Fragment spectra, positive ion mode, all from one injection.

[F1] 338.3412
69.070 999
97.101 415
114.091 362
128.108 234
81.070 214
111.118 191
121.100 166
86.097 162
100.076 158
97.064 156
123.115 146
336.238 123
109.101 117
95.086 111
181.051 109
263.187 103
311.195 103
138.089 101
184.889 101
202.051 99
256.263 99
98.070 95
Ion formula probably C22H44NO+. tR 30.1 min.
Peak assignments: 256.263 C16H34NO+ loss of C6H10 | 128.108 C7H14NO+ | 123.115 C9H15+ | 121.100 C9H13+ | 114.091 C6H12NO+ | 111.118 C8H15+ | 109.101 C8H13+ | 100.076 C5H10NO+ | 97.101 C7H13+ | 97.064 C6H9O+ | 95.086 C7H11+ | 86.097 C5H12N+ | 81.070 C6H9+ | 69.070 C5H9+

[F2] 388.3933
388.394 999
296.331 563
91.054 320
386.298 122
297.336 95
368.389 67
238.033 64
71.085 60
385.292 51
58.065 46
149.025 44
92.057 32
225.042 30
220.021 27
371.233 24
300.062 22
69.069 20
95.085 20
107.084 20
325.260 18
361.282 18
[M]+ of C27H50N; a weak lead is N-Benzyldimethylstearyl ammonium, CCCCCCCCCCCCCCCCCC[N+](C)(C)Cc1ccccc1 or something close to it. Likely class: Benzene and substituted derivatives. tR 26.7 min.
Peak assignments: 388.394 C27H50N+ (precursor) | 296.331 C20H42N+ loss of C7H8 | 91.054 C7H7+ | 71.085 C5H11+ | 58.065 C3H8N+
Candidates for C27H50N [M]+, with the chance of each: N-Benzyldimethylstearyl ammonium, CCCCCCCCCCCCCCCCCC[N+](C)(C)Cc1ccccc1, p=0.59 | benzyl-methyl-octyl-undecylazanium, CCCCCCCCCCC[N+](C)(CCCCCCCC)Cc1ccccc1, p=0.16 | benzyl-diethyl-hexadecylazanium, CCCCCCCCCCCCCCCC[N+](CC)(CC)Cc1ccccc1, p=0.04 | none of these, p=0.21

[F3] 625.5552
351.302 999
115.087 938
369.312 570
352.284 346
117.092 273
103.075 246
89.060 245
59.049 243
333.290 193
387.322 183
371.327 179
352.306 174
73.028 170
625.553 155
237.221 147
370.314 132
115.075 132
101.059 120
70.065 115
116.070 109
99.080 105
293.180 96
[M+H]+ of C37H72N2O5; a weak lead is 5-amino-2-(9-undecanoyloxyhenicosanoylamino)pentanoic acid, CCCCCCCCCCCCC(CCCCCCCC(=O)NC(CCCN)C(=O)O)OC(=O)CCCCCCCCCC or something close to it. tR 25.9 min.
Peak assignments: 625.553 C37H73N2O5+ (precursor) | 387.322 C21H43N2O4+ | 371.327 C21H43N2O3+ | 369.312 C21H41N2O3+ | 352.284 C21H38NO3+ | 351.302 C21H39N2O2+ | 333.290 C21H37N2O+ | 237.221 C16H29O+ | 116.070 C5H10NO2+ | 115.087 C5H11N2O+ | 115.075 C6H11O2+ | 103.075 C5H11O2+ | 101.059 C5H9O2+ | 99.080 C6H11O+ | 73.028 C3H5O2+ | 70.065 C4H8N+ | 59.049 C3H7O+

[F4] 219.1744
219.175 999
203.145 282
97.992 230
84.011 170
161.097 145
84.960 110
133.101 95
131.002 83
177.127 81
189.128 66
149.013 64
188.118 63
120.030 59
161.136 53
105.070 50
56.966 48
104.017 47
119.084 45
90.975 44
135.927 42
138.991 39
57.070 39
Ion formula probably C15H23O+. tR 24.9 min.

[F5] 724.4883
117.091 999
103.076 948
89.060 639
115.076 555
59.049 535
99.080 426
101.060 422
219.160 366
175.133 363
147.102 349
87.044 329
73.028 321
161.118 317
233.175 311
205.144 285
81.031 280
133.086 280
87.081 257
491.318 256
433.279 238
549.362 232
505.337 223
Ion formula probably C40H71NO8P+. The call may need more than this one scan. tR 28.9 min.
Peak assignments: 549.362 C28H54O8P+ | 491.318 C25H48O7P+ | 233.175 C12H25O4+ | 219.160 C11H23O4+ | 205.144 C10H21O4+ | 175.133 C9H19O3+ | 161.118 C8H17O3+ | 147.102 C7H15O3+ | 117.091 C6H13O2+ | 115.076 C6H11O2+ | 103.076 C5H11O2+ | 101.060 C5H9O2+ | 99.080 C6H11O+ | 87.081 C5H11O+ | 87.044 C4H7O2+ | 73.028 C3H5O2+ | 59.049 C3H7O+
Candidates for C40H67O8P [M+NH4]+, with the chance of each: CCC=CCC=CCC=CCCCCCCCC(=O)OCC(COP(=O)(O)OC)OC(=O)CCCCCCCC=CCC=CCC=CCC, p=0.30 | none of these, p=0.70

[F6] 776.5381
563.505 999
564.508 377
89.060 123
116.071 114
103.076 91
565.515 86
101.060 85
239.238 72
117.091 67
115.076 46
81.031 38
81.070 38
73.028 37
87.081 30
Tentatively the lipid PS 35:1 (C41H78NO10P, [M+H]+). tR 25.3 min.
Peak assignments: 563.505 C36H67O4+ | 239.238 C16H31O+ | 117.091 C6H13O2+ | 116.071 C5H10NO2+ | 115.076 C6H11O2+ | 103.076 C5H11O2+ | 101.060 C5H9O2+

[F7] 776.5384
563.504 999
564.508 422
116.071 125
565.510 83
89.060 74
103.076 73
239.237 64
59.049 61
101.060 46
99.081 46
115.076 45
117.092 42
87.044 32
Tentatively the lipid PS 35:1 (C41H78NO10P, [M+H]+). tR 26.3 min.
Peak assignments: 563.504 C36H67O4+ | 239.237 C16H31O+ | 117.092 C6H13O2+ | 116.071 C5H10NO2+ | 115.076 C6H11O2+ | 103.076 C5H11O2+ | 101.060 C5H9O2+ | 99.081 C6H11O+ | 59.049 C3H7O+

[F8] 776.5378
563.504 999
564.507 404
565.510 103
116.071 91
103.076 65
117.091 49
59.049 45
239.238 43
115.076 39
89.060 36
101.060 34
Tentatively the lipid PS 35:1 (C41H78NO10P, [M+H]+). tR 27.6 min.
Peak assignments: 563.504 C36H67O4+ | 239.238 C16H31O+ | 117.091 C6H13O2+ | 116.071 C5H10NO2+ | 103.076 C5H11O2+ | 59.049 C3H7O+

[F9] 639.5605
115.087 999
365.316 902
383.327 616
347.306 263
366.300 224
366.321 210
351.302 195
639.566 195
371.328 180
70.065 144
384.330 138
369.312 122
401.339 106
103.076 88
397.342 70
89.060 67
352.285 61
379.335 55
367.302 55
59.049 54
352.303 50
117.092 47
[M+H]+ of C38H74N2O5; a weak lead is CCCCCCCCCCCCCC(=O)OC(CCCCCCCCCC)CCCCCCCC(=O)NC(CCCN)C(=O)O or something close to it. Likely class: Carboxylic acids and derivatives. tR 25.0 min.
Peak assignments: 639.566 C38H75N2O5+ (precursor) | 401.339 C22H45N2O4+ | 397.342 C23H45N2O3+ | 383.327 C22H43N2O3+ | 379.335 C23H43N2O2+ | 371.328 C21H43N2O3+ | 369.312 C21H41N2O3+ | 366.300 C22H40NO3+ | 365.316 C22H41N2O2+ | 352.285 C21H38NO3+ | 347.306 C22H39N2O+ | 115.087 C5H11N2O+ | 103.076 C5H11O2+ | 70.065 C4H8N+ | 59.049 C3H7O+

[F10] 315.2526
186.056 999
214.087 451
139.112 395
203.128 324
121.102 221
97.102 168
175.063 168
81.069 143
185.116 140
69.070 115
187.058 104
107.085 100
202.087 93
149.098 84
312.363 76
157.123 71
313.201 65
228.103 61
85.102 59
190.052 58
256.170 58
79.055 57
Composition C18H35O4+; not identified further. tR 29.9 min.

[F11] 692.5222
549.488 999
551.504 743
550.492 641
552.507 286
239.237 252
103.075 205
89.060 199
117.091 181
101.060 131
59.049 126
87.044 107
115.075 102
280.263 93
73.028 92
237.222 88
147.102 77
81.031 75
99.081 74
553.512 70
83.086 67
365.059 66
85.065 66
Ion C37H75NO8P+, likely [M+H]+ of C37H74NO8P; structure open. Likely class: Glycerophospholipids. tR 26.2 min.
Peak assignments: 551.504 C35H67O4+ | 550.492 C31H69NO4P+ | 549.488 C35H65O4+ | 280.263 C18H34NO+ | 239.237 C16H31O+ | 237.222 C16H29O+ | 147.102 C7H15O3+ | 117.091 C6H13O2+ | 115.075 C6H11O2+ | 103.075 C5H11O2+ | 101.060 C5H9O2+ | 99.081 C6H11O+ | 87.044 C4H7O2+ | 85.065 C5H9O+ | 83.086 C6H11+ | 73.028 C3H5O2+ | 59.049 C3H7O+

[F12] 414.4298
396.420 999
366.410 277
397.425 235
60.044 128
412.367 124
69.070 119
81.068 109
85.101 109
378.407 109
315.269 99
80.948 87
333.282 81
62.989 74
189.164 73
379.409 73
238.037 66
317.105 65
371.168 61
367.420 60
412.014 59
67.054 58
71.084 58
Ion formula probably C26H56NO2+. tR 29.5 min.
Peak assignments: 396.420 C26H54NO+ loss of H2O | 378.407 C26H52N+ loss of 2 H2O | 366.410 C25H52N+ loss of CH4O2 | 85.101 C6H13+ | 71.084 C5H11+ | 69.070 C5H9+ | 67.054 C5H7+ | 60.044 C2H6NO+

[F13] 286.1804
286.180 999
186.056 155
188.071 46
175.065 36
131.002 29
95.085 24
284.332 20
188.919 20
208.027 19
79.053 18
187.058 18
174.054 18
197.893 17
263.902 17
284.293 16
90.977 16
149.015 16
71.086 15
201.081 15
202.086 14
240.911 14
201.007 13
Ion formula probably C18H24NO2+. tR 25.2 min.
Peak assignments: 286.180 C18H24NO2+ (precursor) | 202.086 C12H12NO2+ loss of C6H12 | 188.071 C11H10NO2+ loss of C7H14 | 186.056 C11H8NO2+ | 174.054 C10H8NO2+ | 95.085 C7H11+ | 79.053 C6H7+ | 71.086 C5H11+
Candidates for C18H23NO2 [M+H]+, with the chance of each: 1-hydroxy-2-(non-1-en-1-yl)quinolin-4-one, CCCCCCCC=Cc1cc(=O)c2ccccc2n1O, p=0.23 | none of these, p=0.77

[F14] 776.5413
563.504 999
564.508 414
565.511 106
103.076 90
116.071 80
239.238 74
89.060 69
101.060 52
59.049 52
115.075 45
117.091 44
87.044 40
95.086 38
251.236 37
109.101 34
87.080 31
Tentatively the lipid PS 35:1 (C41H78NO10P, [M+H]+). tR 25.7 min.
Peak assignments: 563.504 C36H67O4+ | 239.238 C16H31O+ | 117.091 C6H13O2+ | 116.071 C5H10NO2+ | 115.075 C6H11O2+ | 103.076 C5H11O2+ | 101.060 C5H9O2+ | 59.049 C3H7O+

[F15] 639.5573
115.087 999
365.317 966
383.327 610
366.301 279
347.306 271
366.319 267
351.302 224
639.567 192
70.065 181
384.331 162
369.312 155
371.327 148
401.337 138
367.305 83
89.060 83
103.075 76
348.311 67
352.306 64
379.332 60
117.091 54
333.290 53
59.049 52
[M+H]+ of C38H74N2O5; a weak lead is CCCCCCCCCCCCCC(=O)OC(CCCCCCCCCC)CCCCCCCC(=O)NC(CCCN)C(=O)O or something close to it. Likely class: Carboxylic acids and derivatives. tR 26.1 min.
Peak assignments: 639.567 C38H75N2O5+ (precursor) | 401.337 C22H45N2O4+ | 383.327 C22H43N2O3+ | 379.332 C23H43N2O2+ | 371.327 C21H43N2O3+ | 369.312 C21H41N2O3+ | 366.301 C22H40NO3+ | 365.317 C22H41N2O2+ | 347.306 C22H39N2O+ | 333.290 C21H37N2O+ | 115.087 C5H11N2O+ | 103.075 C5H11O2+ | 70.065 C4H8N+ | 59.049 C3H7O+

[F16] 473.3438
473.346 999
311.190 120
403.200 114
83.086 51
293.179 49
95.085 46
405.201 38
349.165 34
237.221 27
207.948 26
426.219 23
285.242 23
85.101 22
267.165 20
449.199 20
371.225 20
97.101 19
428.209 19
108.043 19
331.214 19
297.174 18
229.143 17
Ion formula probably C24H50NaO7+. This ion alone may not settle the call. tR 26.9 min.

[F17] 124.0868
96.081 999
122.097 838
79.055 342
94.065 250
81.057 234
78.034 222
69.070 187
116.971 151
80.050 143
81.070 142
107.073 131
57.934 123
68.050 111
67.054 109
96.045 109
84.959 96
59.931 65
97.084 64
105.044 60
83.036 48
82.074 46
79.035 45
Ion C6H10N3+, likely [M+H]+ of C6H9N3; structure open. tR 29.3 min.

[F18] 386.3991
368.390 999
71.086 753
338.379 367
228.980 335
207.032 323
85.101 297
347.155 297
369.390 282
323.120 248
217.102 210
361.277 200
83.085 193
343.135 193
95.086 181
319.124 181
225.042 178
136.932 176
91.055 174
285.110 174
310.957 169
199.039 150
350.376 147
Ion formula probably C24H52NO2+. tR 26.5 min.

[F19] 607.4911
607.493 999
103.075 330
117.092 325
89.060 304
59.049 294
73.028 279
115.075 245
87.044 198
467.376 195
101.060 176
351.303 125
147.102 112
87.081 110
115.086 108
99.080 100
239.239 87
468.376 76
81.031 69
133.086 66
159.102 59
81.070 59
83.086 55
Ion formula probably C37H67O6+. The call may need more than this one scan. tR 28.0 min.
Peak assignments: 607.493 C37H67O6+ (precursor) | 467.376 C28H51O5+ | 239.239 C16H31O+ | 159.102 C8H15O3+ | 147.102 C7H15O3+ | 117.092 C6H13O2+ | 115.075 C6H11O2+ | 103.075 C5H11O2+ | 101.060 C5H9O2+ | 99.080 C6H11O+ | 87.081 C5H11O+ | 87.044 C4H7O2+ | 83.086 C6H11+ | 81.070 C6H9+ | 73.028 C3H5O2+ | 59.049 C3H7O+

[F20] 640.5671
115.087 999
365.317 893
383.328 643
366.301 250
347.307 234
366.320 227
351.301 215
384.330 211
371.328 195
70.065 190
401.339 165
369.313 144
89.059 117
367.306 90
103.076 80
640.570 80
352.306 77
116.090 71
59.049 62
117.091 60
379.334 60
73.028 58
[M+H]+ of C38H74N2O5; a weak lead is CCCCCCCCCCCCCC(=O)OC(CCCCCCCCCC)CCCCCCCC(=O)NC(CCCN)C(=O)O or something close to it. Likely class: Carboxylic acids and derivatives. The selected precursor is its M+1 isotope peak. tR 25.8 min.

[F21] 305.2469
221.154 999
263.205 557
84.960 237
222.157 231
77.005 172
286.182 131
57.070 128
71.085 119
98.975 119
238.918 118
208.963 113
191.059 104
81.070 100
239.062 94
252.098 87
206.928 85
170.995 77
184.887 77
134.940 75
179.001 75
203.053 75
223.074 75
Composition C20H33O2+; not identified further. This scan alone may not settle the call. Some main peaks are unassigned, so the spectrum may be mixed. tR 25.9 min.

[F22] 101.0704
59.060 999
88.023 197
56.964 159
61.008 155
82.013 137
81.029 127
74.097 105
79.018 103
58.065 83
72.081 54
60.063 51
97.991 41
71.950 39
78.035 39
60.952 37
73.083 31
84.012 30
Ion formula probably C4H9N2O+. tR 25.7 min.
Peak assignments: 59.060 C2H7N2+ loss of C2H2O | 58.065 C3H8N+ loss of HNCO

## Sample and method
Mass spectrometer: maXis
Run details: run type: blank
Dataset: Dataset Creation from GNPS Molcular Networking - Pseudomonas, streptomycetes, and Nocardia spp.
